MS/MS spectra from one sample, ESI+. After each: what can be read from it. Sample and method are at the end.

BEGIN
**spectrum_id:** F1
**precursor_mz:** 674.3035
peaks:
295.1689,"100" <C20H23O2+>
597.2698,"64" <C26H45O15+>
105.0335,"61" <C7H5O+>
313.1786,"59" <C20H25O3+>
355.1920,"35"
674.3126,"29"
267.1736,"28" <C19H23O+>
415.2099,"22" <C24H31O6+>
296.1741,"21"
435.2168,"20" <C20H35O10+>
373.2043,"19"
277.1594,"19" <C20H21O+>
285.1841,"19" <C19H25O2+>
477.2247,"18" <C29H33O6+>
598.2744,"17"
537.2513,"16" <C24H41O13+>
337.1779,"15" <C22H25O3+>
239.1393,"11"
417.2101,"11" <C20H33O9+>
314.1828,"10"
495.2394,"10"
124.0378,"10"
END
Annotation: Ion formula probably C31H48NO15+. tR 3.6 min.

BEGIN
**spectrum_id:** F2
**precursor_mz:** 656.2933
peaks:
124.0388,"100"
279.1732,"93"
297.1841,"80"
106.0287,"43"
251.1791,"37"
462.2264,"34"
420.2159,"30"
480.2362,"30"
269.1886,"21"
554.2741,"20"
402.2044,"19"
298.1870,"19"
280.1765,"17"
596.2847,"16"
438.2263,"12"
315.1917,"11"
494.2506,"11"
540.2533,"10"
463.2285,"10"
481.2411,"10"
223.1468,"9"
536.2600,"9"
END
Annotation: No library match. Tentative formulas, best first: C31H46NO14+ (score 0.17, explains 100%). tR 4.1 min.

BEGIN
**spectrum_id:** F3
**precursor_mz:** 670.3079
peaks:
124.0390,"100"
297.1844,"79" <C20H25O2+>
279.1734,"68" <C20H23O+>
568.2889,"54"
610.3011,"54"
420.2162,"54"
438.2268,"37"
480.2389,"32" <C21H38NO11+>
106.0292,"31"
251.1783,"28" <C19H23+>
269.1892,"26" <C19H25O+>
569.3009,"20" <C29H45O11+>
611.3009,"17" <C31H47O12+>
298.1879,"15"
508.2668,"15" <C30H38NO6+>
421.2195,"15"
280.1760,"14"
173.0962,"14" <C12H13O+>
402.2036,"12"
462.2249,"11"
315.1938,"11" <C20H27O3+>
628.3115,"11"
END
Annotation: Ion formula probably C32H48NO14+. This scan alone may not settle the call. tR 3.7 min.

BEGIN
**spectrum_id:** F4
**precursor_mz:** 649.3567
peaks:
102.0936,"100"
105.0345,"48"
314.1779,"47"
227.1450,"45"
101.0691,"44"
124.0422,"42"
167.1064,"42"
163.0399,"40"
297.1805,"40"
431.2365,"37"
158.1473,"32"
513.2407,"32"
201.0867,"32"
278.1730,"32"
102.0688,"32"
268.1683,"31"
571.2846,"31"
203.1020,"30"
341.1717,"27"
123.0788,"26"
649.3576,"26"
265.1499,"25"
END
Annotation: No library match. No formula scored well. Low-mass fragments fit 101.0691 C4H9N2O+. tR 4.0 min.

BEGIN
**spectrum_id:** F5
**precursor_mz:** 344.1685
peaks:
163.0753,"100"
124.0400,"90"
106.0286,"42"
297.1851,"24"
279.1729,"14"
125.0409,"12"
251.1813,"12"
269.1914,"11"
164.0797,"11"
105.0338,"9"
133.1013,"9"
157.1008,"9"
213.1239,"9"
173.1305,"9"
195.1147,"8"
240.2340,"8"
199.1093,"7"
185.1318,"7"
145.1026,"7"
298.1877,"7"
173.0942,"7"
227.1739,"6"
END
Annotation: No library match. Tentative formulas, best first: C20H26NO2S+ (score 0.33, explains 85%). tR 4.1 min.

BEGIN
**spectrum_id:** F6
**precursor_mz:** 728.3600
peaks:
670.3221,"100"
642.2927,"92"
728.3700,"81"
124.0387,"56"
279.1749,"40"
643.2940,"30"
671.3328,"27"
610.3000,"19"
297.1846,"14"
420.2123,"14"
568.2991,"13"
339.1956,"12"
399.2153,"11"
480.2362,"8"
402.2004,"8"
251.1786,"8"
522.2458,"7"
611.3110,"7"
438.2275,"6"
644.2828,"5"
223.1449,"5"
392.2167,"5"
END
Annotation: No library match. Tentative formulas, best first: C46H50NO7+ (score 0.11, explains 98%); C39H54NO12+ (score 0.08, explains 98%). tR 3.8 min.

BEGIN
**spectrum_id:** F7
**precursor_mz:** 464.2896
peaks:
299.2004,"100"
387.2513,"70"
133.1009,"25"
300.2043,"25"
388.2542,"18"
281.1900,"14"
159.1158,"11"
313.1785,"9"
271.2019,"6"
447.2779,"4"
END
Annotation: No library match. Tentative formulas, best first: C28H38N3O3+ (score 0.28, explains 89%). tR 4.6 min.

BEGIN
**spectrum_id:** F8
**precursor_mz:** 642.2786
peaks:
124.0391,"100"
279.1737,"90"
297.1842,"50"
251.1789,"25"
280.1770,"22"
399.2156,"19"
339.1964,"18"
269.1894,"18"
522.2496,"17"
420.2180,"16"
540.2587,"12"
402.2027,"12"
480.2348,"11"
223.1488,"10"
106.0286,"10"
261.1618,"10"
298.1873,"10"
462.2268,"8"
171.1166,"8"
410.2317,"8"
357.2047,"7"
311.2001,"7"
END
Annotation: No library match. Tentative formulas, best first: C30H44NO14+ (score 0.13, explains 100%). tR 3.8 min.

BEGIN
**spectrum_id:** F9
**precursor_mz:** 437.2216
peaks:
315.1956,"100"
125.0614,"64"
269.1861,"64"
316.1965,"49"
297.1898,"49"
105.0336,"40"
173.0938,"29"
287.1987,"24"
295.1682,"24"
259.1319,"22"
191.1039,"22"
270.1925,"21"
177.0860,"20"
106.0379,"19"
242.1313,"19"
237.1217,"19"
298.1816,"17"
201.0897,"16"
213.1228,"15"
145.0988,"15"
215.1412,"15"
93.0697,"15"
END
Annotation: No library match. No formula scored well. tR 4.6 min.

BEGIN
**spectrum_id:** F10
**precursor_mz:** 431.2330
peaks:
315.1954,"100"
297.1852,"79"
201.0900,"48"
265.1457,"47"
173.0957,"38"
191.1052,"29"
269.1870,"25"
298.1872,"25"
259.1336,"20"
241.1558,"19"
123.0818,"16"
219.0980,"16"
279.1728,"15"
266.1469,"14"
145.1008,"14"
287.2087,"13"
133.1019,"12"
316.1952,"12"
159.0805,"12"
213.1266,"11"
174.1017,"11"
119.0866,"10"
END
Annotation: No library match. No formula scored well. Low-mass fragments fit 123.0818 C8H11O+. tR 3.6 min.

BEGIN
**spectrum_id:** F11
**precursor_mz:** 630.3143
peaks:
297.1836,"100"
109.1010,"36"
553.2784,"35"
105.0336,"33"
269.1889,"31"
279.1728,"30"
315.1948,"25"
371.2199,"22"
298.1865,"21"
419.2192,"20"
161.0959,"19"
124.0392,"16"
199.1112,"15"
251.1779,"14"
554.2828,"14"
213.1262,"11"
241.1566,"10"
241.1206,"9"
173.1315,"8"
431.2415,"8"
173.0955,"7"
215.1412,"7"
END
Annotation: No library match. Tentative formulas, best first: C30H48NO13+ (score 0.16, explains 100%). tR 4.1 min.

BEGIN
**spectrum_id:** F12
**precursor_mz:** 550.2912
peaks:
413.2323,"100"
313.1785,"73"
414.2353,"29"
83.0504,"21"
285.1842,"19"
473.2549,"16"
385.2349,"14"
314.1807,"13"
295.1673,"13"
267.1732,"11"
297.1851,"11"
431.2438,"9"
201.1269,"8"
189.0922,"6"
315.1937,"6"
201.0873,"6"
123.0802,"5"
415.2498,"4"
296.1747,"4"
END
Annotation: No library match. Tentative formulas, best first: C29H45NO7P+ (score 0.12, explains 100%). tR 3.7 min.

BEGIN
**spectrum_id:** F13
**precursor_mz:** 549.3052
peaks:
413.2317,"100" <C25H33O5+>
313.1791,"57" <C20H25O3+>
414.2369,"16"
285.1848,"14" <C19H25O2+>
431.2447,"14" <C25H35O6+>
473.2565,"14" <C27H37O7+>
314.1827,"12"
83.0500,"11" <C5H7O+>
295.1719,"11"
385.2416,"9" <C17H37O9+>
267.1719,"8" <C19H23O+>
297.1833,"7" <C20H25O2+>
315.1950,"7" <C20H27O3+>
171.0815,"7" <C12H11O+>
201.0903,"7" <C13H13O2+>
189.0899,"6" <C12H13O2+>
277.1547,"5"
173.0968,"5" <C12H13O+>
177.0875,"5"
296.1704,"4"
286.1869,"4"
END
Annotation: Ion formula probably C30H45O9+. tR 3.6 min.

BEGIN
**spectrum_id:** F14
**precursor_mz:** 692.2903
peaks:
124.0392,"100" <C6H6NO2+>
105.0338,"99" <C7H5O+>
313.1800,"67"
297.1835,"62"
295.1686,"61"
617.2761,"43"
417.2062,"40"
269.1894,"33"
109.1009,"31" <C8H13+>
279.1728,"29"
435.2164,"29"
420.2189,"25"
106.0291,"23" <C6H4NO+>
267.1748,"21" <C19H23O+>
495.2398,"18"
508.2715,"17"
173.1351,"15"
539.2454,"11"
125.0412,"11"
438.2263,"11"
251.1794,"11"
239.1414,"10"
END
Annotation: Ion formula probably C32H47NNaO14+. Another ion of the same compound would help confirm this. tR 3.7 min.

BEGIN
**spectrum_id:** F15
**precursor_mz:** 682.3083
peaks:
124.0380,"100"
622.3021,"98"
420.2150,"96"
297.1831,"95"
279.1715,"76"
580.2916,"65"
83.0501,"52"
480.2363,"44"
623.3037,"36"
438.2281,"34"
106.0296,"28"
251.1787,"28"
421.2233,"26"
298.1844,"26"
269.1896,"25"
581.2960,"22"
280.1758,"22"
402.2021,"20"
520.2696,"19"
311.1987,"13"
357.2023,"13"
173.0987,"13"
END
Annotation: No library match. Tentative formulas, best first: C33H48NO14+ (score 0.16, explains 100%). tR 4.1 min.

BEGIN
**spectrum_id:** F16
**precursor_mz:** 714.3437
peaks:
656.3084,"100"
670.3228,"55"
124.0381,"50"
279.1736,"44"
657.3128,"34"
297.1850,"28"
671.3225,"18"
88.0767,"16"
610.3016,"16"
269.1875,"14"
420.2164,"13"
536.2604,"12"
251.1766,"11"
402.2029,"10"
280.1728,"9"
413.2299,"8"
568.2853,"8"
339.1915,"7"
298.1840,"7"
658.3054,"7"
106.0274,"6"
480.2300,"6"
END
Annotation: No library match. Tentative formulas, best first: C45H48NO7+ (score 0.12, explains 97%). Low-mass fragments fit 88.0767 C4H10NO+. tR 4.2 min.

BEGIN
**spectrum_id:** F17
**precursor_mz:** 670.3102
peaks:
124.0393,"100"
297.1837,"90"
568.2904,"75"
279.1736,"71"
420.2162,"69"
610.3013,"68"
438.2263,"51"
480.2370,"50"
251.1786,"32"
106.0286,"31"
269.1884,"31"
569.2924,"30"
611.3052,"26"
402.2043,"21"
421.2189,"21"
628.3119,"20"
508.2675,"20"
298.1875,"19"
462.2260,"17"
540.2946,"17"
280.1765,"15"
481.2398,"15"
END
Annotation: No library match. Tentative formulas, best first: C32H48NO14+ (score 0.17, explains 100%). tR 4.3 min.

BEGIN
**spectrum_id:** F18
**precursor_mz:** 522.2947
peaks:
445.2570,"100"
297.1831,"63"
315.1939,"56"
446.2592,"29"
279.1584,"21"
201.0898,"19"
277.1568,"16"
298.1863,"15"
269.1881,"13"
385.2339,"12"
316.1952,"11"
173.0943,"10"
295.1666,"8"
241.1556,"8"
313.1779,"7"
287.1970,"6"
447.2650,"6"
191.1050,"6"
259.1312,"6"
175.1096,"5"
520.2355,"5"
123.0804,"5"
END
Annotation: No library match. Tentative formulas, best first: C28H45NO6P+ (score 0.10, explains 100%). tR 4.6 min.

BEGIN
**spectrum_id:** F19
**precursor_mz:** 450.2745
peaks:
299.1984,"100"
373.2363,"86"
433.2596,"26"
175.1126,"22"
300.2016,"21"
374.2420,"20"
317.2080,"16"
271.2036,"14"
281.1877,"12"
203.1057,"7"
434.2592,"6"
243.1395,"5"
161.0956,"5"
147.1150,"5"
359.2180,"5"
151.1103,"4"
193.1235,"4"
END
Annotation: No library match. Tentative formulas, best first: C27H36N3O3+ (score 0.30, explains 87%). tR 4.7 min.

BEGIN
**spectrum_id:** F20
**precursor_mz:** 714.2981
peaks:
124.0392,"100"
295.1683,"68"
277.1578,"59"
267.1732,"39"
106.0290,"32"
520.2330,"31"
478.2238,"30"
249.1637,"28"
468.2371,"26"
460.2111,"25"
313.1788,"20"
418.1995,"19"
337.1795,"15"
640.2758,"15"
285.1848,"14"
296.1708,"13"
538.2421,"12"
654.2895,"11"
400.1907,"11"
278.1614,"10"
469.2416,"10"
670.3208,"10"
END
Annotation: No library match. Tentative formulas, best first: C33H48NO16+ (score 0.24, explains 100%). tR 3.9 min.

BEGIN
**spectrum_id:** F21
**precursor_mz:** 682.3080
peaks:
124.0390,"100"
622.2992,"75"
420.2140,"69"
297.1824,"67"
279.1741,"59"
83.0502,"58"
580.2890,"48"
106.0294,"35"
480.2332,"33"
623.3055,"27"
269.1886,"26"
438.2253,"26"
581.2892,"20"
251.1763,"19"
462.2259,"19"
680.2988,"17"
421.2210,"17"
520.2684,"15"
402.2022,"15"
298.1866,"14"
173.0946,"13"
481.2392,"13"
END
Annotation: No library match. Tentative formulas, best first: C33H48NO14+ (score 0.17, explains 96%). tR 4.5 min.

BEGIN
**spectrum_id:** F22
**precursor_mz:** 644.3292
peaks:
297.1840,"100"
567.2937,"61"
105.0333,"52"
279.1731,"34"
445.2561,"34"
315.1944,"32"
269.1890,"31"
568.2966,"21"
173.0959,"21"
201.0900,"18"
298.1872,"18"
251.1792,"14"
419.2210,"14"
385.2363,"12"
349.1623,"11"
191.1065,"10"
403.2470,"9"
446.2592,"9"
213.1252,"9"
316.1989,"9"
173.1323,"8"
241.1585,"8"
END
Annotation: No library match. Tentative formulas, best first: C31H50NO13+ (score 0.17, explains 96%). tR 4.2 min.

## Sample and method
Source given for the study: eudicotyledons
Mass spectrometer: Maxis II q-TOF
Preparation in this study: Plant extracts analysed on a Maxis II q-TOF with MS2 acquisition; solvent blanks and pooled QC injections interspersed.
Material: stem
Data set: Various plant parts
